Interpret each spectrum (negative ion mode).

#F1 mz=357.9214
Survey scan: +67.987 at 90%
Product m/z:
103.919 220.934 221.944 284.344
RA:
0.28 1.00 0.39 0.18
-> Likely inorganic or metal-containing ion. (p = 0.65). tR 7.4 min. Collision energy 40.

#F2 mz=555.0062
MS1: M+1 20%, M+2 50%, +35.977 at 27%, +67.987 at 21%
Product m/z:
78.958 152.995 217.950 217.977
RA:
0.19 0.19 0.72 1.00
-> Likely inorganic or metal-containing ion. (p = 0.65). tR 7.4 min. Collision energy 40.

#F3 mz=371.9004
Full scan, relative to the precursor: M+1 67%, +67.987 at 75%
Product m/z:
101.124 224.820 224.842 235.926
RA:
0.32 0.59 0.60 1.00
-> Likely inorganic or metal-containing ion. (p = 0.65). tR 7.4 min. Collision energy 40.

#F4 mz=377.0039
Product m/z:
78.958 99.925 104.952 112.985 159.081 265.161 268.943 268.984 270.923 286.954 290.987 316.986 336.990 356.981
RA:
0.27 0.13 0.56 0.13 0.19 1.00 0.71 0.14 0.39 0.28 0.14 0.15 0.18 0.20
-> Likely inorganic or metal-containing ion. (p = 0.80) The spectrum may be mixed. tR 7.4 min. Collision energy 40.

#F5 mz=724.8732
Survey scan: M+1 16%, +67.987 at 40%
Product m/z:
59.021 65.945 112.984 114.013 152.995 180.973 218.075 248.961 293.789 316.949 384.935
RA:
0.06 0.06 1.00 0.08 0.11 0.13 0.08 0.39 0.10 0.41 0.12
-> Probably not a sample metabolite as such: salt cluster ion, C11H7O18F6Na8-. (p = 0.87). tR 7.4 min. Collision energy 40.

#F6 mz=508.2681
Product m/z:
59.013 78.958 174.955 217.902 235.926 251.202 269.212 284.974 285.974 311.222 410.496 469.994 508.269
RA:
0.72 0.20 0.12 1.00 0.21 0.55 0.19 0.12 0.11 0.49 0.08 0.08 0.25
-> Main product ions: 311.222 C18H31O4-, 59.013 C2H3O2-. C23H43NO9P-; most likely C23H44NO9P as [M-H]-. No structure assigned. (p = 0.82) The spectrum may be mixed. tR 7.4 min. Collision energy 40.

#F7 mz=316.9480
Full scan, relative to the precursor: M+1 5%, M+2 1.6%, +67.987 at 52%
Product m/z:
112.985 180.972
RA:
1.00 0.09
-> Probably not a sample metabolite as such: salt cluster ion, C5HO6F6Na2-. (p = 0.95). tR 7.4 min. Collision energy 40.

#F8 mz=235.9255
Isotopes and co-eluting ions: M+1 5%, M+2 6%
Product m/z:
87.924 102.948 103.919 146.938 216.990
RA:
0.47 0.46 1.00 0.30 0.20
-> Likely inorganic or metal-containing ion. (p = 0.80). tR 7.4 min. Collision energy 40.

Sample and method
Sample origin: Edwardsiella tarda
Instrument: Agilent 6470A
Treatment: exogenous L-arginine
Medium: M9 minimal medium
Strain: ATCC 15947
Material: Bacterial cells
Time: 5 h
Sample: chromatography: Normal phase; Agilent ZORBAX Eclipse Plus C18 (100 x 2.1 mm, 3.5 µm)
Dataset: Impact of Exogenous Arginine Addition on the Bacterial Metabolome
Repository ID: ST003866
